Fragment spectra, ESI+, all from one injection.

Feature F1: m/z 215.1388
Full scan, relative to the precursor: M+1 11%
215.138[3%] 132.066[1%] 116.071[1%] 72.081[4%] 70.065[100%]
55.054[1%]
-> Likely H-Pro-Val-OH, CC(C)C(NC(=O)C1CCCN1)C(=O)O or a close isomer (C10H18N2O3, [M+H]+). Estimated probability 0.78. RT = 642 s Energy setting: 50.
Chance of each structure for C10H18N2O3 [M+H]+: H-Pro-Val-OH, CC(C)C(NC(=O)C1CCCN1)C(=O)O, p=0.78; something else, p=0.22
Annotated peaks: 70.065 = C4H8N+; 215.138 = C10H19N2O3+ (precursor)

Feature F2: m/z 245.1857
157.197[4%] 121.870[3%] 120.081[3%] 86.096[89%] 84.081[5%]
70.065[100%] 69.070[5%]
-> Tentatively H-Leu-Ile-OH, CCC(C)C(NC(=O)C(N)CC(C)C)C(=O)O or a related isomer (C12H24N2O3, [M+H]+). Estimated probability 0.56. RT = 643 s Energy setting: 50.
Annotated peaks: 69.070 = C5H9+; 70.065 = C4H8N+; 84.081 = C5H10N+; 86.096 = C5H12N+

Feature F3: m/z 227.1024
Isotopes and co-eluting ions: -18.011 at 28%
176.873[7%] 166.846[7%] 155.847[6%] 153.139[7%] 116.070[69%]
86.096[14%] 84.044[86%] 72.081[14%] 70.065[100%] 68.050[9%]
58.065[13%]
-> Likely PyroGlu-Pro, O=C1CCC(C(=O)N2CCCC2C(=O)O)N1 or a close isomer (C10H14N2O4, [M+H]+). Estimated probability 0.79. RT = 642 s Energy setting: 50.
Chance of each structure: PyroGlu-Pro, O=C1CCC(C(=O)N2CCCC2C(=O)O)N1 as [M+H]+, p=0.40; Glu-Pro, NC(CCC(=O)O)C(=O)N1CCCC1C(=O)O as [M+H-H2O]+, p=0.06; something else, p=0.54
Annotated peaks: 58.065 = C3H8N+; 68.050 = C4H6N+; 70.065 = C4H8N+; 72.081 = C4H10N+; 84.044 = C4H6NO+; 86.096 = C5H12N+; 116.070 = C5H10NO2+

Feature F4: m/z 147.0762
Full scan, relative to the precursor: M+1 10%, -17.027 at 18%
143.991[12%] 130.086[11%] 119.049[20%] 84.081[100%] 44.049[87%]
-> Likely formula C5H10N2O3 ([M+H]+, ion C5H11N2O3+). RT = 643 s Energy setting: 50.

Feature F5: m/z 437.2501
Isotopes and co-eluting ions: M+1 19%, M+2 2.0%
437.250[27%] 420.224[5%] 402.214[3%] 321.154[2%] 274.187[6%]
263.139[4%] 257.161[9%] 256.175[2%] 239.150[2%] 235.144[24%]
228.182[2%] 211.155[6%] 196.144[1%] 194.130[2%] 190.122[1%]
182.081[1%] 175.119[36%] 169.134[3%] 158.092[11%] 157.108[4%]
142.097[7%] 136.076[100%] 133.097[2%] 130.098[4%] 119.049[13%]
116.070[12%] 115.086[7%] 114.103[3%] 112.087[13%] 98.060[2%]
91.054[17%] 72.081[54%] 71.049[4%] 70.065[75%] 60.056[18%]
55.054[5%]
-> Tentatively Tyr-Val-Arg, CC(C)C(NC(=O)C(N)Cc1ccc(O)cc1)C(=O)NC(CCCN=C(N)N)C(=O)O or a related isomer (C20H32N6O5, [M+H]+). Likely class: Polypeptides. Estimated probability 0.52. RT = 642 s Energy setting: 50.
Chance of each structure for C20H32N6O5 [M+H]+: Tyr-Val-Arg, CC(C)C(NC(=O)C(N)Cc1ccc(O)cc1)C(=O)NC(CCCN=C(N)N)C(=O)O, p=0.24; something else, p=0.76
Annotated peaks: 55.054 = C4H7+; 70.065 = C4H8N+; 71.049 = C4H7O+; 72.081 = C4H10N+; 91.054 = C7H7+; 112.087 = C5H10N3+; 115.086 = C5H11N2O+; 116.070 = C5H10NO2+; 119.049 = C8H7O+; 136.076 = C8H10NO+; 142.097 = C6H12N3O+; 158.092 = C6H12N3O2+; 175.119 = C6H15N4O2+; 211.155 = C10H19N4O+; 235.144 = C13H19N2O2+; 257.161 = C11H21N4O3+; 274.187 = C11H24N5O3+; 420.224 = C20H30N5O5+; 437.250 = C20H33N6O5+ (precursor)

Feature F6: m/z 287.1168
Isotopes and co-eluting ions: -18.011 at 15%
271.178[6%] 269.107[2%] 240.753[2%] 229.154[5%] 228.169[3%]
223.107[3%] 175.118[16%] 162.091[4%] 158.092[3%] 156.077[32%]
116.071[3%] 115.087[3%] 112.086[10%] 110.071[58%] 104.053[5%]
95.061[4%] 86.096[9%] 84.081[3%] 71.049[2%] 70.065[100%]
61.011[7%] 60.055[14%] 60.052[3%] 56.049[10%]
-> Tentatively methionylhistidine, CSCCC(N)C(=O)NC(Cc1cnc[nH]1)C(=O)O or a related isomer (C11H18N4O3S, [M+H]+). Estimated probability 0.52. RT = 643 s Energy setting: 50.
Chance of each structure for C11H18N4O3S [M+H]+: methionylhistidine, CSCCC(N)C(=O)NC(Cc1cnc[nH]1)C(=O)O, p=0.52; something else, p=0.48
Annotated peaks: 56.049 = C3H6N+; 61.011 = C2H5S+; 70.065 = C4H8N+; 86.096 = C5H12N+; 104.053 = C4H10NS+; 110.071 = C5H8N3+; 112.086 = C5H10N3+; 156.077 = C6H10N3O2+; 162.091 = C10H12NO+; 175.118 = C6H15N4O2+

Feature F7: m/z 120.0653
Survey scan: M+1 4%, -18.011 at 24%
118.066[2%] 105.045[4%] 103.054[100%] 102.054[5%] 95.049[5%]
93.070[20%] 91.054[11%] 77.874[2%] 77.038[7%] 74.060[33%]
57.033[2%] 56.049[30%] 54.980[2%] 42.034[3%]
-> The ion is C4H10NO3+. RT = 643 s Energy setting: 50.

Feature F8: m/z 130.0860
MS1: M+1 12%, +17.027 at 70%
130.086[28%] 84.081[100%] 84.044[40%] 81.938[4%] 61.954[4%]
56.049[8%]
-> [M+H]+ of C6H11NO2; best candidate, uncertain: Pipecolic acid, O=C(O)C1CCCCN1. Likely class: Carboxylic acids and derivatives. Estimated probability 0.70. RT = 643 s Energy setting: 50.
Chance of each structure for C6H11NO2 [M+H]+: Pipecolic acid, O=C(O)C1CCCCN1, p=0.70; something else, p=0.30
Annotated peaks: 56.049 = C3H6N+; 84.044 = C4H6NO+; 84.081 = C5H10N+; 130.086 = C6H12NO2+ (precursor)

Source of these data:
Organism: Escherichia coli
Acquired on: Thermo Orbitrap Exploris 240
This injection: strain: clinical isolate; dose: 4x MIC; material: culture supernatant; time: 0 h
Project: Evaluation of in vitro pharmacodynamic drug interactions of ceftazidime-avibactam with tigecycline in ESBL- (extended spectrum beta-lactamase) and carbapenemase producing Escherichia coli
